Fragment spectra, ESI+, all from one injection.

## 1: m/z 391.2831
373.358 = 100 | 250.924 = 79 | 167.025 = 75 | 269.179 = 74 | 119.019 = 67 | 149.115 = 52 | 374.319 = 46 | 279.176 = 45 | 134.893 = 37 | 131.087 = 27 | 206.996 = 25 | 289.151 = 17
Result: Best ion formula, uncertain: C24H39O4+. A better scan would help confirm this. Observed at 46.6 min.

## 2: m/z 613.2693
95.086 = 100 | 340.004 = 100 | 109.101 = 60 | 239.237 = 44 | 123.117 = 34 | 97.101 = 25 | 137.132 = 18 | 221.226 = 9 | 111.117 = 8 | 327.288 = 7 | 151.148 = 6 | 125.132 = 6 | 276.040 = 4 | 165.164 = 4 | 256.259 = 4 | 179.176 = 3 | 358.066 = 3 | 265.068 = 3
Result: Small ions: 151.148 C11H19+, 137.132 C10H17+, 125.132 C9H17+, 123.117 C9H15+, 111.117 C8H15+, 109.101 C8H13+, 97.101 C7H13+, 95.086 C7H11+. Observed at 46.6 min.

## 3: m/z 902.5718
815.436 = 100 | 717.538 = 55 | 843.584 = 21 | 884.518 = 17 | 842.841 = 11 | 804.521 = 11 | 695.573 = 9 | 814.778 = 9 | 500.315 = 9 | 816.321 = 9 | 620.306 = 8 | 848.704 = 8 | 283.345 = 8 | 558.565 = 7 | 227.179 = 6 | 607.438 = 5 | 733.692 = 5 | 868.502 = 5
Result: Best ion formula, uncertain: C47H85NO13P+. Another ion of the same compound would help confirm this. Much of the strong signal is not assigned to this ion. Observed at 46.7 min.

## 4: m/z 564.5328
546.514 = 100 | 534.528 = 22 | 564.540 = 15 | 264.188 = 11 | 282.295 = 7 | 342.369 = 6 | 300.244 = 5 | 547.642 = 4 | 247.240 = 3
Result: Ion formula C36H70NO3+; adduct and structure open. A better scan would help confirm this. Observed at 46.8 min.

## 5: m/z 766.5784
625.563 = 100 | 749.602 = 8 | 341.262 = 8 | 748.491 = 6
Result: Tentatively the lipid HexCer 36:1;O3 (C42H81NO9, [M+Na]+). Another ion of the same compound would help confirm this. Observed at 46.8 min.

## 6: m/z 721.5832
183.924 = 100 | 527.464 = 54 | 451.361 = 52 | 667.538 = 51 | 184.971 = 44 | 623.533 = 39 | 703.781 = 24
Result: Best ion formula, uncertain: C39H82N2O7P+. A better scan would help confirm this. Observed at 47.0 min.

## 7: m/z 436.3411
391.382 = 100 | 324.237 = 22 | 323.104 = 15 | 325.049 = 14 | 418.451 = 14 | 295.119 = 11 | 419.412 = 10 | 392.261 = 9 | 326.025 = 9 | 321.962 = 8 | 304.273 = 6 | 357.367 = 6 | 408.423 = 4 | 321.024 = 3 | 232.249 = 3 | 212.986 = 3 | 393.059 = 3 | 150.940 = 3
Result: Best ion formula, uncertain: C26H46NO4+. A better scan would help confirm this. Much of the strong signal is not assigned to this ion. Observed at 47.0 min.

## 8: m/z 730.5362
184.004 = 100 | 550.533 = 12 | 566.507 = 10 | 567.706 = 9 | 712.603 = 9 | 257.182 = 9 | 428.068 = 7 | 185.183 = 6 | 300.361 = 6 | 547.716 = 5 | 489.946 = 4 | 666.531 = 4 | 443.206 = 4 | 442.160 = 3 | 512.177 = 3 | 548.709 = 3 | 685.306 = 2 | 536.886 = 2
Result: Best ion formula, uncertain: C40H77NO8P+. A better scan would help confirm this. Observed at 47.1 min.

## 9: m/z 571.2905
459.166 = 100 C19H34NaO7P2+ (loss of C8H16) | 403.104 = 54 C15H26NaO7P2+ (loss of C12H24) | 347.041 = 10 C11H18NaO7P2+ | 458.172 = 8 | 402.109 = 5 | 515.230 = 3
Result: Tentatively Belfosdil, CCCCOP(=O)(CC(CCOc1ccccc1)CP(=O)(OCCCC)OCCCC)OCCCC (C27H50O7P2, [M+Na]+). Class: Organic phosphonic acids and derivatives. Observed at 47.1 min.
Structure candidates for C27H50O7P2 [M+Na]+, most likely first: 57% Belfosdil, CCCCOP(=O)(CC(CCOc1ccccc1)CP(=O)(OCCCC)OCCCC)OCCCC; 43% something else

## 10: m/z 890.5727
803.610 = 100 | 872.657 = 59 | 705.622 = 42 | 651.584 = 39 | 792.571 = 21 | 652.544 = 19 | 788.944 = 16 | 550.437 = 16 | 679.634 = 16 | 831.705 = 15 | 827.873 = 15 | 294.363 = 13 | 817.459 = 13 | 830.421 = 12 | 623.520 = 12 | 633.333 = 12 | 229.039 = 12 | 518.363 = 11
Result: Best ion formula, uncertain: C46H85NO13P+. Observed at 47.2 min.

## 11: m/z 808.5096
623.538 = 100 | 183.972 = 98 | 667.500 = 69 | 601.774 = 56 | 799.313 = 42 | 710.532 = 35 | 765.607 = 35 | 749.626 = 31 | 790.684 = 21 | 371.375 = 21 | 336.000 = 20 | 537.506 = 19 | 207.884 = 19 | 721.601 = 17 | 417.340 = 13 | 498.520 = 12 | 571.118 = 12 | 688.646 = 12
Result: Ion formula C44H75NO10P+; adduct and structure open. A better scan would help confirm this. Observed at 47.2 min.

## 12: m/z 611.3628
499.239 = 100 C32H36O3P+ (loss of C8H16) | 555.302 = 19 C36H44O3P+ (loss of C4H8) | 443.177 = 15 C28H28O3P+ (loss of C12H24)
Result: Best ion formula, uncertain: C40H52O3P+. Class: Benzene and substituted derivatives. Observed at 47.3 min.
Structure candidates for C40H51O3P [M+H]+, most likely first: 10% CC(C)(C)c1ccc(OP(Oc2ccc(-c3ccccc3)cc2)Oc2ccc(C(C)(C)C)cc2C(C)(C)C)c(C(C)(C)C)c1 (in silico); 90% something else

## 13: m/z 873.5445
613.576 = 100 C38H77O5+ | 688.823 = 20 | 855.676 = 19 | 814.628 = 17 | 549.616 = 15 | 578.633 = 13 | 327.373 = 12 | 787.549 = 12 C43H80O10P+ (loss of C3H2O3) | 786.388 = 8 | 184.113 = 7 | 530.522 = 7 | 614.368 = 6 | 265.331 = 6 | 856.532 = 6 | 264.219 = 6 | 687.574 = 6 C40H79O8+ (loss of C6H3O5P) | 483.517 = 5 | 269.229 = 4
Result: Tentatively the lipid PI 37:4 (C46H81O13P, [M+H]+). A better scan would help confirm this. Observed at 47.3 min.

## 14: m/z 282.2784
282.279 = 100 C18H36NO+ (precursor) | 247.242 = 36 C18H31+ (loss of H2O + NH3) | 265.252 = 33 C18H33O+ (loss of NH3) | 97.101 = 16 C7H13+ (loss of C11H23NO) | 135.117 = 13 C10H15+ (loss of C8H21NO) | 149.132 = 12 C11H17+ (loss of C7H19NO) | 114.091 = 12 C6H12NO+ (loss of C12H24) | 111.117 = 11 C8H15+ (loss of C10H21NO) | 95.086 = 11 C7H11+ (loss of C11H25NO) | 128.107 = 10 C7H14NO+ (loss of C11H22) | 109.101 = 9 C8H13+ (loss of C10H23NO) | 121.101 = 9 C9H13+ (loss of C9H23NO) | 163.148 = 8 | 100.076 = 7 C5H10NO+ (loss of C13H26) | 142.123 = 7 C8H16NO+ (loss of C10H20) | 111.080 = 6 C7H11O+ (loss of C11H25N) | 177.164 = 6 | 156.138 = 6 C9H18NO+ (loss of C9H18)
Result: Tentatively the lipid FA 18:1 amide (C18H35NO, [M+H]+). Observed at 47.4 min.

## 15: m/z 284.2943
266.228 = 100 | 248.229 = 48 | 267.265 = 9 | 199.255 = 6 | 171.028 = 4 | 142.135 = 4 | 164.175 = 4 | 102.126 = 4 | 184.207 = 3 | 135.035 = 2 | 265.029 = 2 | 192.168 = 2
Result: Best ion formula, uncertain: C18H38NO+. Observed at 47.4 min.

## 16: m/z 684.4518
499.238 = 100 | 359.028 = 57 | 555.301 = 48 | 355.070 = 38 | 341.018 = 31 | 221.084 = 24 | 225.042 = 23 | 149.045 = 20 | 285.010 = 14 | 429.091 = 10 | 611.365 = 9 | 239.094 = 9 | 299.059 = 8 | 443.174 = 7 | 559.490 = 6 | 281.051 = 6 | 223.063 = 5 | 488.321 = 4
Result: Reads as siloxane background ion. Observed at 47.5 min.

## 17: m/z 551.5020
239.180 = 100 C18H23+ | 221.172 = 13 | 123.135 = 10 | 137.051 = 8 | 533.639 = 7 | 151.120 = 6 | 165.148 = 6 | 495.366 = 4 | 125.069 = 4 | 295.324 = 3 | 297.310 = 2
Result: [M+H]+ of C36H62N4; a weak lead is Octenidine, CCCCCCCCN=c1ccn(CCCCCCCCCCn2ccc(=NCCCCCCCC)cc2)cc1 or something close to it. Observed at 47.5 min.
Structure candidates for C36H62N4 [M+H]+, most likely first: 64% Octenidine, CCCCCCCCN=c1ccn(CCCCCCCCCCn2ccc(=NCCCCCCCC)cc2)cc1; 36% something else

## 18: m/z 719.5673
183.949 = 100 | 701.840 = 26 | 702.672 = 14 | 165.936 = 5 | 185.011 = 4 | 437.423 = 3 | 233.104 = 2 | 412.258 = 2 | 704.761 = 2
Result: Best ion formula, uncertain: C39H80N2O7P+. A better scan would help confirm this. Much of the strong signal is not assigned to this ion. Observed at 47.6 min.

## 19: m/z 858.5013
717.484 = 100 C47H66NaO4+ (loss of C2H8NO4P) | 164.008 = 36 C2H8NNaO4P+ | 120.966 = 26 | 695.503 = 15 | 487.221 = 10 C25H37NaO6P+ | 207.998 = 6 C3H8NNaO6P+ | 735.495 = 4 | 815.461 = 3 | 505.233 = 3 | 91.054 = 2 | 145.998 = 2 | 119.085 = 2 | 131.085 = 2
Result: Likely the lipid PE 44:12 (C49H74NO8P, [M+Na]+). Observed at 47.6 min.

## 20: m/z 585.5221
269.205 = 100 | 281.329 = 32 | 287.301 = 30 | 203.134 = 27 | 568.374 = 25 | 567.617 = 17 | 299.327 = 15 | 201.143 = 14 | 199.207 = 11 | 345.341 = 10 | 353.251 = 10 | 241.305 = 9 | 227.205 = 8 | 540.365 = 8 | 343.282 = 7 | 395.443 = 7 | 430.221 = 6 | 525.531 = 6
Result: Best ion formula, uncertain: C39H69O3+. A better scan would help confirm this. Much of the strong signal is not assigned to this ion. Observed at 47.7 min.

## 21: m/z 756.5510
183.979 = 100 | 697.619 = 22 | 185.081 = 15 C9H13O4+ | 698.406 = 10 | 740.242 = 5 | 727.911 = 3 | 737.708 = 3 | 659.597 = 2 | 364.198 = 2 | 592.556 = 2
Result: Likely the lipid PC 34:3 (C42H78NO8P, [M+H]+). Observed at 47.7 min.

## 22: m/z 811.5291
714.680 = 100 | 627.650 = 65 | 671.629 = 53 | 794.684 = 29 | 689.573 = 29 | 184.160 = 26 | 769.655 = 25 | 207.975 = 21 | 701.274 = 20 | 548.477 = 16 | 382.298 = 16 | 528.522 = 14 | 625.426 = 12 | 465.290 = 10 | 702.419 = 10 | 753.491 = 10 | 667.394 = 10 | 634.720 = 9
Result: Best ion formula, uncertain: C44H77NO10P+. The selected precursor is its M+1 isotope peak. Observed at 47.8 min.

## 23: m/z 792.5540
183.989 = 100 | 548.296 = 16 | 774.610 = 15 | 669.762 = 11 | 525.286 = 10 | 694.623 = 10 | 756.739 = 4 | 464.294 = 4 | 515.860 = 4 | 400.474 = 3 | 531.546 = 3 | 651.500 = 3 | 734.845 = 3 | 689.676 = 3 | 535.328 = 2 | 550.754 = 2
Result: Best ion formula, uncertain: C45H79NO8P+. A better scan would help confirm this. Observed at 47.9 min.

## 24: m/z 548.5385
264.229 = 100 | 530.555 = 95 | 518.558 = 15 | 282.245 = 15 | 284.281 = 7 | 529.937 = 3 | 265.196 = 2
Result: Ion formula C36H70NO2+; adduct and structure open. A better scan would help confirm this. Much of the strong signal is not assigned to this ion. Observed at 47.9 min.

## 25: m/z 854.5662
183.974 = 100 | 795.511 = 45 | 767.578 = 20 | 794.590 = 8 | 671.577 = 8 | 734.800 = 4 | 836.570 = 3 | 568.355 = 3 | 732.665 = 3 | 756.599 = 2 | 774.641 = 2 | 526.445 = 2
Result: Best ion formula, uncertain: C50H81NO8P+. A better scan would help confirm this. Observed at 47.9 min.

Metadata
Organism: Mus musculus
MS platform: LTQ Orbitrap Velos
Study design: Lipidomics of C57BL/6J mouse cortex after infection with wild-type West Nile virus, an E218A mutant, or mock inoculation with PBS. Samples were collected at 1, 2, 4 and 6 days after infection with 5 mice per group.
This injection: time: 2 days; treatment: mock (PBS); strain: C57BL/6J; extract: MPLEx chloroform/methanol, lipid phase; method: LC-MS/MS lipidomics, positive mode, C18 150 mm; material: brain cortex
Data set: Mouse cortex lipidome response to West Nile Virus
Keywords: omics, lipidomics, WNV
